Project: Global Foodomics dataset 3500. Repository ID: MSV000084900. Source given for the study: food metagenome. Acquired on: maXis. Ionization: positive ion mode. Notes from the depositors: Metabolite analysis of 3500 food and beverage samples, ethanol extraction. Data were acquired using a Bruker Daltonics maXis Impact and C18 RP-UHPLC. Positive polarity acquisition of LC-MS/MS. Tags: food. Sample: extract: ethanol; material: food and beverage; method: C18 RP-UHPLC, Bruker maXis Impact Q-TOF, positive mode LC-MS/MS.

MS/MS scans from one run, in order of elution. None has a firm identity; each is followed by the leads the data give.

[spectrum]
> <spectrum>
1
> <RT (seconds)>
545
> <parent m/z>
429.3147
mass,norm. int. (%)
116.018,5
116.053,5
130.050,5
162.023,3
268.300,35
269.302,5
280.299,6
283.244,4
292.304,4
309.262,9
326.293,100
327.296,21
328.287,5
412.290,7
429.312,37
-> Likely formula C23H44N2O3S ([M+H]+, ion C23H45N2O3S+). Class: Carboxylic acids and derivatives.
Candidates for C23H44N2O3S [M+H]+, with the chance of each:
CCCCCCCCCCCCCCCCCC1NC(C(=O)NCC(=O)O)CS1 (in silico) 0.10
CCCCCCCCC=CCCCCCCCCNC(CS)C(=O)NCC(=O)O (in silico) 0.07
none of these 0.83
Peak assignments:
116.053 C5H10NS+
130.050 C5H8NO3+
268.300 C18H38N+
280.299 C19H38N+
309.262 C20H37S+
412.290 C23H42NO3S+ (loss of NH3)
429.312 precursor

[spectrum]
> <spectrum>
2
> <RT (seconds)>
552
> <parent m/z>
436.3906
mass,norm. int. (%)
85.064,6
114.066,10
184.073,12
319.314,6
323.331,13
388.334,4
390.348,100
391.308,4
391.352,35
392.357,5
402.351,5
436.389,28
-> Precursor loses C2H6O to 390.348. Small ions: 114.066 C4H8N3O+. No formula scored well. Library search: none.

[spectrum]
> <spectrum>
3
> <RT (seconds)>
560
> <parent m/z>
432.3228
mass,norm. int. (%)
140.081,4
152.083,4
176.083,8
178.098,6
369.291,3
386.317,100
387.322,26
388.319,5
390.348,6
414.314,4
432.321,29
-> Ion formula probably C25H42N3O3+. Class: Carboxylic acids and derivatives.
Peak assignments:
140.081 C6H10N3O+
152.083 C7H10N3O+
176.083 C9H10N3O+
178.098 C9H12N3O+
386.317 C24H40N3O+ (loss of CH2O2)
414.314 C25H40N3O2+ (loss of H2O)
432.321 precursor

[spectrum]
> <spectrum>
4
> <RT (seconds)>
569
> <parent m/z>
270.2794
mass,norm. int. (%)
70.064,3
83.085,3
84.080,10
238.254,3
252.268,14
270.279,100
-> Likely formula C17H35NO ([M+H]+, ion C17H36NO+).
Candidates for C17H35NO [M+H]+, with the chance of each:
1-aminoheptadec-3-en-2-ol, CCCCCCCCCCCCCC=CC(O)CN 0.07
N,N-dimethylpentadec-1-en-1-amine oxide, CCCCCCCCCCCCCC=C[N+](C)(C)[O-] 0.06
3-(tetradec-1-enylamino)propan-1-ol, CCCCCCCCCCCCC=CNCCCO 0.03
none of these 0.84
Peak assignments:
70.064 C4H8N+
83.085 C6H11+
84.080 C5H10N+
238.254 C16H32N+ (loss of CH4O)
270.279 precursor

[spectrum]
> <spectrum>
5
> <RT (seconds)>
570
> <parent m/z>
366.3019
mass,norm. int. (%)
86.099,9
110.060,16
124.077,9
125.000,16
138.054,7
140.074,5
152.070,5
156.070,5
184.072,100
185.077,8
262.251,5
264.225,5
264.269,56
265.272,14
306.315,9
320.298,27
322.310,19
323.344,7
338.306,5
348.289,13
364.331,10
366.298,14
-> Precursor loses CH2O2 to 320.298. Small ions: 110.060 C6H8NO+. No formula scored well. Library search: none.

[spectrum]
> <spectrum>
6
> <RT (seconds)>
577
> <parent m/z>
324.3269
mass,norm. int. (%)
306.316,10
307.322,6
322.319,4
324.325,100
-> Likely formula C21H41NO ([M+H]+, ion C21H42NO+).
Peak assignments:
306.316 C21H40N+ (loss of H2O)

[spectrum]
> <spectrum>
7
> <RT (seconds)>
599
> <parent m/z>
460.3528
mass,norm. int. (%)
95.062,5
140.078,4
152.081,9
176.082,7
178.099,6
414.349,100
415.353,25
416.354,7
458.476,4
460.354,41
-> Candidate ion formulas, none certain: C27H46N3O3+ 0.24. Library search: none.

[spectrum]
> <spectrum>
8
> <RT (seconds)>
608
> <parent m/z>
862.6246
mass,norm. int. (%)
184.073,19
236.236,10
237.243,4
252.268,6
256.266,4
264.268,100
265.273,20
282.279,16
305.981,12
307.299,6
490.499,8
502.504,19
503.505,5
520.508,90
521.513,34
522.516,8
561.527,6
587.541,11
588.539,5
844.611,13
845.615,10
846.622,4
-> Tentatively the lipid Hex2Cer 34:1;O2 (C46H87NO13, [M+H]+).
Peak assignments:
184.073 C9H12O4+•
264.268 C18H34N+
282.279 C18H36NO+
490.499 C33H64NO+
520.508 C34H66NO2+
587.541 C39H71O3+

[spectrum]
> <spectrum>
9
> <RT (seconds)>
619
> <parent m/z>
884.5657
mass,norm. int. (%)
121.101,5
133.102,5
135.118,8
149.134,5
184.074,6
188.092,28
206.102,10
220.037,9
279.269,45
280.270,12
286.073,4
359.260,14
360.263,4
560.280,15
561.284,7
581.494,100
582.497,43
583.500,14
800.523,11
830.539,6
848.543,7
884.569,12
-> Likely formula C47H82NO12P ([M+H]+, ion C47H83NO12P+).
Candidates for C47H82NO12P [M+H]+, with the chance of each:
CCC=CCC=CCC=CCC=CCC=CCCCC(=O)OC(COC=CCCCCCCCCCCCCCC)COP(=O)(O)OCCNCC1(O)OCC(O)C(O)C1O (in silico) 0.17
none of these 0.83
Peak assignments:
121.101 C9H13+
133.102 C10H13+
135.118 C10H15+
149.134 C11H17+
184.074 C5H15NO4P+
188.092 C8H14NO4+
206.102 C8H16NO5+
220.037 C7H11NO5P+
279.269 C19H35O+
359.260 C23H35O3+
581.494 C39H65O3+
800.523 C46H75NO8P+ (loss of CH8O4)
848.543 C47H79NO10P+ (loss of 2 H2O)
884.569 precursor

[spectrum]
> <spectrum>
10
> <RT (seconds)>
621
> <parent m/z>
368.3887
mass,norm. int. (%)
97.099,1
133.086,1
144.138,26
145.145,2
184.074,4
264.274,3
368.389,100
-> Ion formula C24H50NO+; adduct and structure open.
Candidates, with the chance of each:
cethexonium, CCCCCCCCCCCCCCCC[N+](C)(C)C1CCCCC1O as [M]+ 0.29
N-hexadecyloctanamide, CCCCCCCCCCCCCCCCNC(=O)CCCCCCC as [M+H]+ 0.09
none of these 0.62
Peak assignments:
144.138 C8H18NO+
368.389 precursor

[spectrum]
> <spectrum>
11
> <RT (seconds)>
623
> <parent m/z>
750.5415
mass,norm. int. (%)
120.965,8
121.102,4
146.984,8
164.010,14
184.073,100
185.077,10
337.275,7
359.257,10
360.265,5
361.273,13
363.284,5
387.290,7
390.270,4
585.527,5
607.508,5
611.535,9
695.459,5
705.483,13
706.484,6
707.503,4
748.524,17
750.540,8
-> Likely formula C43H76NO7P ([M+H]+, ion C43H77NO7P+). This scan alone may not settle the call.
Peak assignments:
146.984 C4H4O4P+
164.010 C4H7NO4P+
184.073 C5H15NO4P+
337.275 C21H37O3+
359.257 C23H35O3+
361.273 C23H37O3+
387.290 C25H39O3+
585.527 C39H69O3+
706.484 C40H69NO7P+ (loss of C3H8)
750.540 precursor

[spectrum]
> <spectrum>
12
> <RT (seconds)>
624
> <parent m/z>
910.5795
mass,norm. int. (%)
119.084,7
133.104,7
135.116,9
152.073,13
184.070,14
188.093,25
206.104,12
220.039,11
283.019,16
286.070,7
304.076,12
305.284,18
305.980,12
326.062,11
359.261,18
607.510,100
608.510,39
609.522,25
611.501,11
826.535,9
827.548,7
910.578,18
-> Ion formula probably C49H85NO12P+. This scan alone may not settle the call.
Candidates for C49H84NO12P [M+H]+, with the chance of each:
CCC=CCC=CCC=CCC=CCC=CCC=CCCC(=O)OC(COC=CCCCCCCCCCCCCCC)COP(=O)(O)OCCNCC1(O)OCC(O)C(O)C1O 0.36
none of these 0.64
Peak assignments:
188.093 C8H14NO4+
286.070 C8H17NO8P+
305.284 C21H37O+
359.261 C26H33N+•
607.510 C41H67O3+
608.510 C33H70NO8+
609.522 C34H74O6P+
611.501 C33H72O7P+
910.578 precursor

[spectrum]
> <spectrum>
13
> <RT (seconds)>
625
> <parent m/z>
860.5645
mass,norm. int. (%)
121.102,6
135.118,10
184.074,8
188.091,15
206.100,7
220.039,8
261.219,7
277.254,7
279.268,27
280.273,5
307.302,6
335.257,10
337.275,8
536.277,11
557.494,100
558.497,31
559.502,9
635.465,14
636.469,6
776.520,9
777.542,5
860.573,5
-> Ion formula probably C45H83NO12P+.
Candidates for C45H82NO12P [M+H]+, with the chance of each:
CCC=CCC=CCC=CCCCCCCCC(=O)OC(COC=CCCCCCCCCCCCCCC)COP(=O)(O)OCCNCC1(O)OCC(O)C(O)C1O (in silico) 0.20
none of these 0.80
Peak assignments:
121.102 C9H13+
135.118 C10H15+
184.074 C5H15NO4P+
188.091 C8H14NO4+
279.268 C19H35O+
337.275 C21H37O3+
536.277 C25H45O10P+•
557.494 C37H65O3+
635.465 C34H68O8P+
860.573 precursor

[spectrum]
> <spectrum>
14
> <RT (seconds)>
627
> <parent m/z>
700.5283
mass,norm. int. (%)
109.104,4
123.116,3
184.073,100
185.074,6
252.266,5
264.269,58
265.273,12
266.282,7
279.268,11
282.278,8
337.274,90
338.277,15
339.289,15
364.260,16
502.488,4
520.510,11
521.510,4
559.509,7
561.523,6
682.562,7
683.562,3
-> Ion formula probably C39H75NO7P+.
Peak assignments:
184.073 C5H15NO4P+
264.269 C18H34N+
279.268 C19H35O+
337.274 C21H37O3+
339.289 C21H39O3+
364.260 C18H39NO4P+
520.510 C34H66NO2+
521.510 C38H65+
559.509 C37H67O3+
561.523 C37H69O3+

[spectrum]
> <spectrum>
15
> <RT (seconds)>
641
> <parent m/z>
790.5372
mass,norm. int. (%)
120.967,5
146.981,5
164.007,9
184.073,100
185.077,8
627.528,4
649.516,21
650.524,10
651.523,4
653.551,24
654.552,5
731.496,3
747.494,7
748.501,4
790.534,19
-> Ion formula probably C45H77NO8P+. Class: Glycerophospholipids.
Peak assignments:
184.073 C5H15NO4P+
653.551 C43H73O4+
747.494 C43H72O8P+ (loss of C2H5N)
790.534 precursor

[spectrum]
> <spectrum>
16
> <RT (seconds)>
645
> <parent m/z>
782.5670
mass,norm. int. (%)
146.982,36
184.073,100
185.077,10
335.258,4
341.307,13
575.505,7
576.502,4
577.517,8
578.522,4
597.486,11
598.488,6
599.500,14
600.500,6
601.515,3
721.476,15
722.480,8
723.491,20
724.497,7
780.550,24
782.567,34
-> Ion formula C42H82NNaO8P+; adduct and structure open. Class: Glycerophospholipids. This scan alone may not settle the call.
Peak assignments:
146.982 C2H5NaO4P+
341.307 C21H41O3+
575.505 C37H67O4+
577.517 C35H70NaO4+
599.500 C37H68NaO4+
782.567 precursor

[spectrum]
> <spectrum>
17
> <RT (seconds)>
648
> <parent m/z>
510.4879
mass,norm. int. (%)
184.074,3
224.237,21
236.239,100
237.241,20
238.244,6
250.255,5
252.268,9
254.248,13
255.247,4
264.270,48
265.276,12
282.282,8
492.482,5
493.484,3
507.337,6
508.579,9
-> Likely the lipid Cer 32:1;O2 (C32H63NO3, [M+H]+).
Peak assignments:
224.237 C15H30N+
236.239 C16H30N+
252.268 C17H34N+
254.248 C16H32NO+
264.270 C18H34N+

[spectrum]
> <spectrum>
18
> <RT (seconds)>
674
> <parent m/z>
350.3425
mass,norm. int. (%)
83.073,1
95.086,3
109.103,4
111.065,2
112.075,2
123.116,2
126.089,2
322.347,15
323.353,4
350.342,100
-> Likely formula C23H43NO ([M+H]+, ion C23H44NO+).
Peak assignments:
95.086 C7H11+
112.075 C6H10NO+
123.116 C9H15+
322.347 C22H44N+ (loss of CO)
350.342 precursor

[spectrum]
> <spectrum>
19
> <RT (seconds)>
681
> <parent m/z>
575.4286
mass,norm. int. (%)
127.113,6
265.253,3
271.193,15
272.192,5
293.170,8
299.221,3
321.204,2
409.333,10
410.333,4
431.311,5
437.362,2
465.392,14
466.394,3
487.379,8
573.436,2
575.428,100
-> Ion formula C33H60NaO6+; adduct and structure open. This scan alone may not settle the call.

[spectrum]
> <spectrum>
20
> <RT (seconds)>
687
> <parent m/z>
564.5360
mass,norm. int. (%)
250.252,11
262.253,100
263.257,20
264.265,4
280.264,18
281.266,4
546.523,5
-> Tentatively the lipid Cer 36:2;O2 (C36H69NO3, [M+H]+).
Peak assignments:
262.253 C18H32N+
280.264 C18H34NO+
546.523 C36H68NO2+ (loss of H2O)

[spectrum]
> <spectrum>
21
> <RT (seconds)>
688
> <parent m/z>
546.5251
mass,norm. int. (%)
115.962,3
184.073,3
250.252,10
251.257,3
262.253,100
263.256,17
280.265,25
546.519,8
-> Likely the lipid Cer 36:2;O2 (C36H69NO3, [M+H-H2O]+). This scan alone may not settle the call.
Peak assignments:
262.253 C18H32N+
546.519 precursor

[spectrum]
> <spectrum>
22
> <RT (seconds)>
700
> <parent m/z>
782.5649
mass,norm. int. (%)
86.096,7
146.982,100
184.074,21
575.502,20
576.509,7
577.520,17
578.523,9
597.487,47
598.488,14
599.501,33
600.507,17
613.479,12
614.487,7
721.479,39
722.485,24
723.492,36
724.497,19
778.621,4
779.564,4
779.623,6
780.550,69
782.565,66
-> Likely the lipid PC 34:1 (C42H82NO8P, [M+Na]+).
Peak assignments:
86.096 C5H12N+
146.982 C2H5NaO4P+
575.502 C35H68NaO4+
577.520 C37H69O4+
599.501 C37H68NaO4+
614.487 C33H70NNaO5P+
723.492 C39H73NaO8P+ (loss of C3H9N)
782.565 precursor
